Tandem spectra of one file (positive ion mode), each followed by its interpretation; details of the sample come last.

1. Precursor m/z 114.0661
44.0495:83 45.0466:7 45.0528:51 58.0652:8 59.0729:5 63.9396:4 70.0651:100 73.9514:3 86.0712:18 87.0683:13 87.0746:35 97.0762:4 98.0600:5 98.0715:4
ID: The ion is C4H8N3O+. Possibly formed in the source. Elutes at 0.9 min. Energy setting: 35.

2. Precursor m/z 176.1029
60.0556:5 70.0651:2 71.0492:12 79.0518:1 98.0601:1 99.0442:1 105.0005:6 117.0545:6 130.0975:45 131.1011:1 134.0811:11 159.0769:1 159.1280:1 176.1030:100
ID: Tentatively 5-Guanidino-2-hydroxypentanoic acid, N=C(N)NCCCC(O)C(=O)O (C6H13N3O3, [M+H]+). Elutes at 0.9 min. Energy setting: 35.
Annotated peaks: m/z 176.1030 precursor; m/z 134.0811 C5H12NO3+ (CH2N2 lost); m/z 130.0975 C5H12N3O+ (CH2O2 lost); m/z 117.0545 C5H9O3+ (CH5N3 lost); m/z 71.0492 C4H7O+ (C2H7N3O2 lost)
Possible structures for C6H13N3O3 [M+H]+ (probability): 60% 5-Guanidino-2-hydroxypentanoic acid, N=C(N)NCCCC(O)C(=O)O; 40% something else

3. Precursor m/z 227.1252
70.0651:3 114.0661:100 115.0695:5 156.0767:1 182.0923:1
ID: The ion is C8H15N6O2+. This scan alone may not settle the call. Elutes at 0.9 min. Energy setting: 35.
Annotated peaks: m/z 114.0661 C4H8N3O+ (C4H7N3O lost)

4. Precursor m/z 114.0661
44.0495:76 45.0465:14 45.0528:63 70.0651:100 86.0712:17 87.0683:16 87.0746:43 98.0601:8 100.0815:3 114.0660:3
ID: The ion is C4H8N3O+. Possibly formed in the source. Elutes at 0.9 min. Energy setting: 35.

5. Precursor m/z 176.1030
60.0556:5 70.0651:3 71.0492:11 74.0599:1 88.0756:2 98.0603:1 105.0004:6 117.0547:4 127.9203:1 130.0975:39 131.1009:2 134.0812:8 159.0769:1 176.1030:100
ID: Tentatively 5-Guanidino-2-hydroxypentanoic acid, N=C(N)NCCCC(O)C(=O)O (C6H13N3O3, [M+H]+). Elutes at 0.9 min. Energy setting: 35.
Annotated peaks: m/z 176.1030 precursor; m/z 134.0812 C5H12NO3+ (CH2N2 lost); m/z 130.0975 C5H12N3O+ (CH2O2 lost); m/z 117.0547 C5H9O3+ (CH5N3 lost); m/z 88.0756 C4H10NO+ (C2H4N2O2 lost); m/z 71.0492 C4H7O+ (C2H7N3O2 lost); m/z 70.0651 C4H8N+ (C2H6N2O3 lost)
Possible structures for C6H13N3O3 [M+H]+ (probability): 61% 5-Guanidino-2-hydroxypentanoic acid, N=C(N)NCCCC(O)C(=O)O; 39% something else

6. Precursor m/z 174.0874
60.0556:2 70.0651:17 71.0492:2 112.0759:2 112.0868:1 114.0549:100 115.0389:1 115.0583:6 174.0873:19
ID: Tentatively 2-oxoarginine, N=C(N)NCCCC(=O)C(=O)O (C6H11N3O3, [M+H]+). Likely class: Carboxylic acids and derivatives. Elutes at 0.9 min. Energy setting: 35.
Annotated peaks: m/z 174.0873 precursor; m/z 114.0549 C5H8NO2+ (CH4N2O lost); m/z 70.0651 C4H8N+ (C2H4N2O3 lost)
Possible structures for C6H11N3O3 [M+H]+ (probability): 70% 2-oxoarginine, N=C(N)NCCCC(=O)C(=O)O; 30% something else

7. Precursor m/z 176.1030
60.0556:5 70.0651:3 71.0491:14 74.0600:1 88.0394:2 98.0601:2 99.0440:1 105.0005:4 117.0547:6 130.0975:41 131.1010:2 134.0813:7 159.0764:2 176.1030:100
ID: Tentatively 5-Guanidino-2-hydroxypentanoic acid, N=C(N)NCCCC(O)C(=O)O (C6H13N3O3, [M+H]+). Elutes at 0.9 min. Energy setting: 35.
Annotated peaks: m/z 176.1030 precursor; m/z 159.0764 C6H11N2O3+ (NH3 lost); m/z 134.0813 C5H12NO3+ (CH2N2 lost); m/z 130.0975 C5H12N3O+ (CH2O2 lost); m/z 117.0547 C5H9O3+ (CH5N3 lost); m/z 71.0491 C4H7O+ (C2H7N3O2 lost); m/z 70.0651 C4H8N+ (C2H6N2O3 lost)
Possible structures for C6H13N3O3 [M+H]+ (probability): 60% 5-Guanidino-2-hydroxypentanoic acid, N=C(N)NCCCC(O)C(=O)O; 40% something else

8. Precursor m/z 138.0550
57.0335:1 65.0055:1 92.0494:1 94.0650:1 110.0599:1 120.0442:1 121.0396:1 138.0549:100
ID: The ion is C7H8NO2+. Elutes at 0.9 min. Energy setting: 35.
Annotated peaks: m/z 138.0549 precursor; m/z 120.0442 C7H6NO+ (H2O lost); m/z 110.0599 C6H8NO+ (CO lost); m/z 94.0650 C6H8N+ (CO2 lost); m/z 92.0494 C6H6N+ (CH2O2 lost); m/z 57.0335 C3H5O+ (C4H3NO lost)

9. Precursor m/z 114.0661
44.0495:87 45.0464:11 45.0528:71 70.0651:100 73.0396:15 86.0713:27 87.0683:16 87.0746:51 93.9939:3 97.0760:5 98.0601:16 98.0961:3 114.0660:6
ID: The ion is C4H8N3O+. Possibly formed in the source. Elutes at 0.9 min. Energy setting: 35.

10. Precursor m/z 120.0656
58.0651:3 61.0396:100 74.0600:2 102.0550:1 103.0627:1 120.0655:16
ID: Tentative composition C4H10NO3+. Some main peaks are unassigned, so the spectrum may be mixed. Elutes at 0.9 min. Energy setting: 35.

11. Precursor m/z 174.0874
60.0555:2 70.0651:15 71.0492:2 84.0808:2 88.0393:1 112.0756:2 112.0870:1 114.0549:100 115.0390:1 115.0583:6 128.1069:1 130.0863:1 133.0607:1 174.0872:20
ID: Tentatively 2-oxoarginine, N=C(N)NCCCC(=O)C(=O)O (C6H11N3O3, [M+H]+). Likely class: Carboxylic acids and derivatives. Elutes at 0.9 min. Energy setting: 35.
Annotated peaks: m/z 174.0872 precursor; m/z 114.0549 C5H8NO2+ (CH4N2O lost); m/z 70.0651 C4H8N+ (C2H4N2O3 lost)
Possible structures for C6H11N3O3 [M+H]+ (probability): 69% 2-oxoarginine, N=C(N)NCCCC(=O)C(=O)O; 31% something else

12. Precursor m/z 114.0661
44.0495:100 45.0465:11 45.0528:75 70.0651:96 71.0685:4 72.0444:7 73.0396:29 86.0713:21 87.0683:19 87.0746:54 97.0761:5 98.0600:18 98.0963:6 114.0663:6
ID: [M+H]+ of C4H7N3O; a weak lead is Creatinine, CN1CC(=O)NC1=N or something close to it. Elutes at 0.9 min. Energy setting: 35.

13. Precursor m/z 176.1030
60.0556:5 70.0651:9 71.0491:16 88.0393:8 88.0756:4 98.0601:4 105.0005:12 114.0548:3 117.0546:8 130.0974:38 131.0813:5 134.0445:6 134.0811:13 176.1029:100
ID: Tentatively 5-Guanidino-2-hydroxypentanoic acid, N=C(N)NCCCC(O)C(=O)O (C6H13N3O3, [M+H]+). Elutes at 0.9 min. Energy setting: 35.
Annotated peaks: m/z 176.1029 precursor; m/z 134.0811 C5H12NO3+ (CH2N2 lost); m/z 131.0813 C5H11N2O2+ (CH3NO lost); m/z 130.0974 C5H12N3O+ (CH2O2 lost); m/z 117.0546 C5H9O3+ (CH5N3 lost); m/z 114.0548 C5H8NO2+ (CH6N2O lost); m/z 98.0601 C5H8NO+ (CH6N2O2 lost); m/z 88.0756 C4H10NO+ (C2H4N2O2 lost); m/z 88.0393 C3H6NO2+ (C3H8N2O lost); m/z 71.0491 C4H7O+ (C2H7N3O2 lost); m/z 70.0651 C4H8N+ (C2H6N2O3 lost)
Possible structures for C6H13N3O3 [M+H]+ (probability): 52% 5-Guanidino-2-hydroxypentanoic acid, N=C(N)NCCCC(O)C(=O)O; 4% 4-(diaminomethylideneamino)-2-hydroxypentanoic acid, CC(CC(O)C(=O)O)N=C(N)N; 44% something else

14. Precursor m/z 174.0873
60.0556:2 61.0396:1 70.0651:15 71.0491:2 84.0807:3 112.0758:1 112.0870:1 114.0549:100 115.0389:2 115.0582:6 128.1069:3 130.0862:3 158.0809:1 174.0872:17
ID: Tentatively 2-oxoarginine, N=C(N)NCCCC(=O)C(=O)O (C6H11N3O3, [M+H]+). Likely class: Carboxylic acids and derivatives. Elutes at 1.0 min. Energy setting: 35.
Annotated peaks: m/z 174.0872 precursor; m/z 114.0549 C5H8NO2+ (CH4N2O lost); m/z 70.0651 C4H8N+ (C2H4N2O3 lost)
Possible structures for C6H11N3O3 [M+H]+ (probability): 68% 2-oxoarginine, N=C(N)NCCCC(=O)C(=O)O; 32% something else

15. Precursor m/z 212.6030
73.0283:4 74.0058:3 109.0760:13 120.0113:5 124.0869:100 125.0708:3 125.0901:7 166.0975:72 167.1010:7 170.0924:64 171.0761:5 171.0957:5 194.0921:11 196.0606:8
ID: Formula: undetermined. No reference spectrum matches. Elutes at 1.0 min. Energy setting: 35.

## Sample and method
MS platform: Thermo Orbitrap Exploris 480
Preparation in this study: Urine mixed 1:1 with acetonitrile, centrifuged, vacuum-dried, redissolved in 2% acetonitrile. Reversed-phase UPLC HSS C18 with Thermo Orbitrap Exploris 480.
Run type: pooled QC
Sample: material: Urine; chromatography: Reversed phase; ACQUITY UPLC HSS C18 (100 x 2.1mm,1.8um); sample source: Solvent Mixture
Project: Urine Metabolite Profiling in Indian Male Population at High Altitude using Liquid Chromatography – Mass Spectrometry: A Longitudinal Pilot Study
